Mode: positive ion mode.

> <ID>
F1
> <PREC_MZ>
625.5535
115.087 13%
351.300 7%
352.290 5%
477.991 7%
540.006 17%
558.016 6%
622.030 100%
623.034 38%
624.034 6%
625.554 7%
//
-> Ion formula C37H73N2O5+; adduct and structure open. Much of the strong signal is not assigned to this ion. It comes off at 9.4 min.

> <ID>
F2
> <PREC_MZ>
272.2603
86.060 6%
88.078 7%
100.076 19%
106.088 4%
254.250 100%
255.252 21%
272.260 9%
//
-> Likely formula C16H33NO2 ([M+H]+, ion C16H34NO2+). Estimated probability 0.81. It comes off at 5.5 min.
Chance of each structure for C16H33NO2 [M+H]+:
CCCCCCCCCCCCN1CCOC(O)C1 (in silico) (0.11)
not listed (0.89)
Annotated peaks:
272.260 = C16H34NO2+ (precursor)
254.250 = C16H32NO+ (H2O lost)
100.076 = C5H10NO+ (C11H24O lost)
86.060 = C4H8NO+ (C12H26O lost)

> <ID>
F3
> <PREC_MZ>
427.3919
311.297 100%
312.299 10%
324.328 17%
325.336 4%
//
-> Tentatively carboxymethyl-dimethyl-[3-(octadecanoylamino)propyl]azanium, CCCCCCCCCCCCCCCCCC(=O)NCCC[N+](C)(C)CC(=O)[O-] or a related isomer (C25H50N2O3, [M+H]+). Estimated probability 0.51. It comes off at 7.3 min.
Chance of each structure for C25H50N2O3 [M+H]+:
carboxymethyl-dimethyl-[3-(octadecanoylamino)propyl]azanium, CCCCCCCCCCCCCCCCCC(=O)NCCC[N+](C)(C)CC(=O)[O-] (0.51)
not listed (0.49)
Annotated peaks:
324.328 = C21H42NO+ (C4H9NO2 lost)
311.297 = C20H39O2+ (C5H12N2O lost)

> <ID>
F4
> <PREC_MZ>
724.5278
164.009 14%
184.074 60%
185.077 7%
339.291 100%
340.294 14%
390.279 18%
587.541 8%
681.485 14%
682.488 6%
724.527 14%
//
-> Tentative composition C39H76NNaO7P+. Class: Glycerophospholipids. Estimated probability 0.69. It comes off at 8.5 min.
Annotated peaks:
724.527 = C39H76NNaO7P+ (precursor)
681.485 = C37H71NaO7P+ (C2H5N lost)
587.541 = C37H72NaO3+ (C2H4NO4P lost)
164.009 = C2H8NNaO4P+

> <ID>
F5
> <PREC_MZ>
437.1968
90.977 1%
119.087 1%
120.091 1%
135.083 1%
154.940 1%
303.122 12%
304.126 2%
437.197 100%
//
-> Likely formula C24H30O6 ([M+Na]+, ion C24H30NaO6+). This scan alone may not settle the call. Estimated probability 0.77. It comes off at 5.9 min.
Chance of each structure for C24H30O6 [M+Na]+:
Dimethyldibenzylidene sorbitol, Cc1ccc(C2OC3COC(c4ccc(C)c(C)c4)OC3C(C(O)CO)O2)cc1C (0.17)
CCc1ccc(C2OC3COC(c4ccc(CC)cc4)OC3C(C(O)CO)O2)cc1 (0.04)
Cc1ccc(C2OC3COC(c4ccc(C)cc4C)OC3C(C(O)CO)O2)c(C)c1 (0.03)
Cc1ccc(C2OCC(C3OC(c4ccc(C)c(C)c4)OC3C(O)CO)O2)cc1C (0.03)
not listed (0.73)
Annotated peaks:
437.197 = C24H30NaO6+ (precursor)
119.087 = C9H11+

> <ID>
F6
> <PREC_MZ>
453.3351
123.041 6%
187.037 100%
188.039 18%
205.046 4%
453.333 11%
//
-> Tentative composition C28H46NaO3+. Estimated probability 0.58. It comes off at 10.0 min.
Chance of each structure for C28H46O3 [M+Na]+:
Cc1c(O)cc2c(c1C=O)OC(C)(CCCC(C)CCCC(C)CCCC(C)C)CC2 (0.11)
Cc1cc(O)c(C=O)c2c1OC(C)(CCCC(C)CCCC(C)CCCC(C)C)CC2 (0.10)
CC(=O)c1c(O)ccc2c1OC(C)(CCCC(C)CCCC(C)CCCC(C)C)CC2 (0.06)
CC(=O)c1cc2c(cc1O)OC(C)(CCCC(C)CCCC(C)CCCC(C)C)CC2 (0.04)
not listed (0.69)
Annotated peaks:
453.333 = C28H46NaO3+ (precursor)
187.037 = C9H8NaO3+
123.041 = C5H8NaO2+

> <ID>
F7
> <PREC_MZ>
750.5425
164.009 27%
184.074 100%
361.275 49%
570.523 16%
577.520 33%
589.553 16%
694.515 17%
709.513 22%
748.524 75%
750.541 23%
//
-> Tentative composition C43H77NO7P+. Estimated probability 0.59. It comes off at 9.9 min.
Annotated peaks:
750.541 = C43H77NO7P+ (precursor)
694.515 = C40H73NO6P+ (C3H4O lost)
577.520 = C37H69O4+ (C6H8NO3P lost)
361.275 = C23H37O3+
184.074 = C5H15NO4P+

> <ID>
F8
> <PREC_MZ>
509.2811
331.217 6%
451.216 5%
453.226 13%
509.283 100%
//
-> Tentative composition C29H43NaO4P+. This ion alone may not settle the call. It comes off at 7.7 min.

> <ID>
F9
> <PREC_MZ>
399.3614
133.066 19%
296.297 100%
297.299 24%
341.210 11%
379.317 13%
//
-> [M+H]+ of C23H46N2O3; probably pendecamaine, CCCCCCCCCCCCCCCC(=O)NCCC[N+](C)(C)CC(=O)[O-] or a near isomer. Estimated probability 0.78. It comes off at 6.6 min.
Chance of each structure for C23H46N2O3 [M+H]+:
pendecamaine, CCCCCCCCCCCCCCCC(=O)NCCC[N+](C)(C)CC(=O)[O-] (0.78)
not listed (0.22)
Annotated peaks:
296.297 = C19H38NO+ (C4H9NO2 lost)
133.066 = C9H9O+

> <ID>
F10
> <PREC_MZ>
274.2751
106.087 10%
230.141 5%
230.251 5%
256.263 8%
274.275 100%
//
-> Likely formula C16H35NO2 ([M+H]+, ion C16H36NO2+). Estimated probability 0.77. It comes off at 9.6 min.
Chance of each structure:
Lauryldiethanolamine, CCCCCCCCCCCCN(CCO)CCO as [M+H]+ (0.32)
Palmitic acid, CCCCCCCCCCCCCCCC(=O)O as [M+NH4]+ (0.13)
not listed (0.55)
Annotated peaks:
274.275 = C16H36NO2+ (precursor)
256.263 = C16H34NO+ (H2O lost)
106.087 = C4H12NO2+ (C12H24 lost)

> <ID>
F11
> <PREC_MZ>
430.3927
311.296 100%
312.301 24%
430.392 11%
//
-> Tentatively bis(2-hydroxyethyl)-methyl-(2-octadecanoyloxyethyl)azanium, CCCCCCCCCCCCCCCCCC(=O)OCC[N+](C)(CCO)CCO or a related isomer (C25H52NO4, [M]+). Estimated probability 0.62. It comes off at 7.3 min.
Chance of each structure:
bis(2-hydroxyethyl)-methyl-(2-octadecanoyloxyethyl)azanium, CCCCCCCCCCCCCCCCCC(=O)OCC[N+](C)(CCO)CCO as [M]+ (0.62)
2-(2-prop-2-enoxyethoxy)ethyl octadecanoate, C=CCOCCOCCOC(=O)CCCCCCCCCCCCCCCCC as [M+NH4]+ (0.04)
2-[2-[2-(methylamino)ethoxy]ethoxy]ethyl octadecanoate, CCCCCCCCCCCCCCCCCC(=O)OCCOCCOCCNC as [M+H]+ (0.03)
not listed (0.31)
Annotated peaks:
430.392 = C25H52NO4+ (precursor)
311.296 = C20H39O2+ (C5H13NO2 lost)

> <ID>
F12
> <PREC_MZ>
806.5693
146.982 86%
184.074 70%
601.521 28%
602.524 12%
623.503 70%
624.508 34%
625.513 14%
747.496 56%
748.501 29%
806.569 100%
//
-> Tentative composition C44H82NNaO8P+. Class: Glycerophospholipids. Estimated probability 0.74. It comes off at 9.6 min.
Annotated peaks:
806.569 = C44H82NNaO8P+ (precursor)
748.501 = C41H74NaO8P+•
747.496 = C41H73NaO8P+ (C3H9N lost)
146.982 = C2H5NaO4P+

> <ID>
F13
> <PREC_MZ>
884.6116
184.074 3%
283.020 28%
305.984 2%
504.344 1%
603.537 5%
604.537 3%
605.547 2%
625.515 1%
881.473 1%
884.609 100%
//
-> Probably Hex2Cer 34:1;O2, C46H87NO13, as [M+Na]+. This scan alone may not settle the call. Estimated probability 0.77. It comes off at 9.5 min.
Annotated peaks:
884.609 = C46H87NNaO13+ (precursor)
625.515 = C39H70NaO4+
605.547 = C37H74NaO4+

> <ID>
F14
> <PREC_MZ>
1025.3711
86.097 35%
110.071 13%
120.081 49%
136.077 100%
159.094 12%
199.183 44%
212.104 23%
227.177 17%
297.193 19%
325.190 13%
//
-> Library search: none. Formula: undetermined. Small ions: 120.081 C8H10N+, 86.097 C5H12N+. Commonly read as 120.081 (phenylalanine immonium), 86.097 (leucine or isoleucine immonium), though other structures fit. It comes off at 5.2 min.

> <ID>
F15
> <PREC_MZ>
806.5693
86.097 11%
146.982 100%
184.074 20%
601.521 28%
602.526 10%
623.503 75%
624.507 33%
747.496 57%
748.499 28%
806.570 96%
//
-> Tentative composition C44H82NNaO8P+. Class: Glycerophospholipids. Estimated probability 0.74. It comes off at 9.1 min.
Annotated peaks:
806.570 = C44H82NNaO8P+ (precursor)
747.496 = C41H73NaO8P+ (C3H9N lost)
146.982 = C2H5NaO4P+
86.097 = C5H12N+

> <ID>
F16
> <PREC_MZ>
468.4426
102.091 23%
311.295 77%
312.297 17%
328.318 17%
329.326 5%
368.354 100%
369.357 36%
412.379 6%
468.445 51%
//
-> Tentatively CCCCCCCCCCCCCCCCCC(=O)OCCN1C(C)(C)CC(O)CC1(C)C or a related isomer (C29H57NO3, [M+H]+). Class: Fatty Acyls. Estimated probability 0.63. It comes off at 7.7 min.
Chance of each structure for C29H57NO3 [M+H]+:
CCCCCCCCCCCCCCCCCC(=O)OCCN1C(C)(C)CC(O)CC1(C)C (0.63)
not listed (0.37)
Annotated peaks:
468.445 = C29H58NO3+ (precursor)
412.379 = C25H50NO3+ (C4H8 lost)
368.354 = C23H46NO2+ (C6H12O lost)
311.295 = C20H39O2+ (C9H19NO lost)
102.091 = C5H12NO+

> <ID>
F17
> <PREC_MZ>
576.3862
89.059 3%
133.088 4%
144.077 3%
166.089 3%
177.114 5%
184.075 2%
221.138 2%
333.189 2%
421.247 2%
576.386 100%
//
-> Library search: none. Formula: undetermined. Small ions: 89.059 C4H9O2+. Commonly read as 89.059 (polyethylene glycol unit), though other structures fit. It comes off at 9.1 min.

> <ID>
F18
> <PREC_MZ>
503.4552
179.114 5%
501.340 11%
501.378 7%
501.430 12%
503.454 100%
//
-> Tentative composition C30H60N2NaO2+. This ion alone may not settle the call. It comes off at 10.0 min.

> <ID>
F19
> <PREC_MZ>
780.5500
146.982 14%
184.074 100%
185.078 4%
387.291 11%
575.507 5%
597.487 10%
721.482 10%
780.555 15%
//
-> Tentative composition C42H80NNaO8P+. Class: Glycerophospholipids. Estimated probability 0.62. It comes off at 8.3 min.
Annotated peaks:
780.555 = C42H80NNaO8P+ (precursor)
721.482 = C39H71NaO8P+ (C3H9N lost)
146.982 = C2H5NaO4P+

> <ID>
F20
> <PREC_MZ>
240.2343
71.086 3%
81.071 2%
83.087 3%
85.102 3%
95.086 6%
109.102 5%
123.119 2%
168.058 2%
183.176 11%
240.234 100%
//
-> Tentative composition C15H30NO+. Estimated probability 0.60. It comes off at 5.4 min.
Annotated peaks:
240.234 = C15H30NO+ (precursor)
183.176 = C12H23O+ (C3H7N lost)
109.102 = C8H13+ (C7H17NO lost)
95.086 = C7H11+ (C8H19NO lost)
85.102 = C6H13+ (C9H17NO lost)
81.071 = C6H9+ (C9H21NO lost)
71.086 = C5H11+ (C10H19NO lost)

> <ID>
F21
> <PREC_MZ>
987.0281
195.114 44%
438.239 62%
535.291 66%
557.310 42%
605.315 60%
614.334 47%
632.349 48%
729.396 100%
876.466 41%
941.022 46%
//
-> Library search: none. Formula: undetermined. Neutral losses: CH2O2 to 941.022. It comes off at 4.5 min.

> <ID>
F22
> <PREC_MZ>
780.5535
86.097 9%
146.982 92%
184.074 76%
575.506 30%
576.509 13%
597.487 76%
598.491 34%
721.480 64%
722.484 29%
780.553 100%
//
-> A weak lead: PC 34:2, C42H80NO8P, [M+Na]+. Estimated probability 0.61. It comes off at 8.7 min.
Annotated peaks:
780.553 = C42H80NNaO8P+ (precursor)
721.480 = C39H71NaO8P+ (C3H9N lost)
146.982 = C2H5NaO4P+
86.097 = C5H12N+

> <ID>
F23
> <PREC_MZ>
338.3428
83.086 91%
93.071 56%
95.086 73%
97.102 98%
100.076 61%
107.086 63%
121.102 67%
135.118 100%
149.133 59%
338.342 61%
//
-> Likely formula C22H43NO ([M+H]+, ion C22H44NO+). Class: Fatty Acyls. Estimated probability 0.96. It comes off at 9.2 min.
Annotated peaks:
338.342 = C22H44NO+ (precursor)
149.133 = C11H17+ (C11H27NO lost)
135.118 = C10H15+
121.102 = C9H13+
107.086 = C8H11+
100.076 = C5H10NO+
97.102 = C7H13+
95.086 = C7H11+
93.071 = C7H9+
83.086 = C6H11+

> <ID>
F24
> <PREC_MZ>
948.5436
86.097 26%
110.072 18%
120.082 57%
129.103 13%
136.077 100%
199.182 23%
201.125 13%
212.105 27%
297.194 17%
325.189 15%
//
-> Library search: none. Formula: undetermined. Small ions: 120.082 C8H10N+, 86.097 C5H12N+. Commonly read as 120.082 (phenylalanine immonium), 86.097 (leucine or isoleucine immonium), though other structures fit. It comes off at 4.8 min.

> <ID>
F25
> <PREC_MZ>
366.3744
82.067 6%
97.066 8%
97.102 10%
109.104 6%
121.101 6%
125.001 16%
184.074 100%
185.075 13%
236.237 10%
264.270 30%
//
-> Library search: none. Formula: undetermined. Small ions: 97.102 C7H13+, 97.066 C6H9O+. It comes off at 9.8 min.

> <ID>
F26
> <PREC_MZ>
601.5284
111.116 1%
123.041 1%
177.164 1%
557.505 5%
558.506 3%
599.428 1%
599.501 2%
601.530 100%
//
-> Reads as inorganic or metal-containing ion. Estimated probability 0.80. It comes off at 10.0 min.

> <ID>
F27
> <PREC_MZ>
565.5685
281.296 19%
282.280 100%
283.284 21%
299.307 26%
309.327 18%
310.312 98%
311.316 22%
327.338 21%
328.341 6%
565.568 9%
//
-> [M+H]+ of C36H72N2O2; probably N-[2-(hexadecanoylamino)ethyl]octadecanamide, CCCCCCCCCCCCCCCCCC(=O)NCCNC(=O)CCCCCCCCCCCCCCC or a near isomer. Class: Fatty Acyls. Estimated probability 0.73. It comes off at 9.8 min.
Chance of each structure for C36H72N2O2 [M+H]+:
N-[2-(hexadecanoylamino)ethyl]octadecanamide, CCCCCCCCCCCCCCCCCC(=O)NCCNC(=O)CCCCCCCCCCCCCCC (0.73)
not listed (0.27)
Annotated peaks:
565.568 = C36H73N2O2+ (precursor)
327.338 = C20H43N2O+
310.312 = C20H40NO+
309.327 = C20H41N2+
299.307 = C18H39N2O+
282.280 = C18H36NO+
281.296 = C18H37N2+

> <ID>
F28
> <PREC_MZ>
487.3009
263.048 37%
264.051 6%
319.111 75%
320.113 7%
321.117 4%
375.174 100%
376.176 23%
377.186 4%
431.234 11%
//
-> [M+H]+ of C29H43O4P; best candidate, uncertain: CC(C)(C)c1cc2c(c(C(C)(C)C)c1)OP(=O)(O)Oc1c(cc(C(C)(C)C)cc1C(C)(C)C)C2. Class: Organic phosphoric acids and derivatives. Estimated probability 0.58. It comes off at 7.7 min.
Chance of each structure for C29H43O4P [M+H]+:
CC(C)(C)c1cc2c(c(C(C)(C)C)c1)OP(=O)(O)Oc1c(cc(C(C)(C)C)cc1C(C)(C)C)C2 (0.58)
not listed (0.42)
Annotated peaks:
431.234 = C25H36O4P+ (C4H8 lost)
375.174 = C21H28O4P+ (C8H16 lost)
319.111 = C17H20O4P+ (C12H24 lost)
263.048 = C13H12O4P+

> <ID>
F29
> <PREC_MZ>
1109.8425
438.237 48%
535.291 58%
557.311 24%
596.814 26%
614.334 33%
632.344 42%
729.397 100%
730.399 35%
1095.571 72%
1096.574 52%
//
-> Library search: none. Formula: undetermined. It comes off at 4.5 min.

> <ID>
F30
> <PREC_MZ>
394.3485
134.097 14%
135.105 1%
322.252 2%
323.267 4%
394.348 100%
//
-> [M+H]+ of C28H43N, probably DODPA, CC(C)(C)CC(C)(C)c1ccc(Nc2ccc(C(C)(C)CC(C)(C)C)cc2)cc1. Estimated probability 0.71. It comes off at 9.8 min.
Chance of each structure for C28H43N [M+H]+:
DODPA, CC(C)(C)CC(C)(C)c1ccc(Nc2ccc(C(C)(C)CC(C)(C)C)cc2)cc1 (0.71)
CCCCCC(C)(C)c1ccc(Nc2ccc(C(C)(C)CCCCC)cc2)cc1 (0.12)
CCC(C)(C)C(C)(C)c1ccc(Nc2ccc(C(C)(C)C(C)(C)CC)cc2)cc1 (0.04)
not listed (0.13)
Annotated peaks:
394.348 = C28H44N+ (precursor)
322.252 = C23H32N+ from *C(C)(C)c1ccc(Nc2ccc(C(C)(C)CC(C)(C)C)cc2)cc1
134.097 = C9H12N+

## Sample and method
Organism or sample type: Homo sapiens
Acquired on: maXis
Preparation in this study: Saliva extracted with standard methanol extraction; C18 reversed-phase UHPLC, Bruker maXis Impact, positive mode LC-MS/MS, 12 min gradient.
Extract: methanol
Time: time point 9
Material: saliva
Study: SEED - Saliva Metabolomics
